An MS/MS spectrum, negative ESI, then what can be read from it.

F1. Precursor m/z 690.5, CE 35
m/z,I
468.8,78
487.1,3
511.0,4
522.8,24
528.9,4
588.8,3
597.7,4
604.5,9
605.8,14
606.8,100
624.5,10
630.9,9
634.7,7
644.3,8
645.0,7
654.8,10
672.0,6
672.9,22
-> Reads as inorganic or metal-containing ion. The spectrum may be mixed. tR 11.1 min.

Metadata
Listed for the study as a whole: food metagenome, blank sample
Acquired on: LTQ-FT (Thermo Fisher Scientific)
Sample metadata: organism: food metagenome; food: Yogurt
Dataset: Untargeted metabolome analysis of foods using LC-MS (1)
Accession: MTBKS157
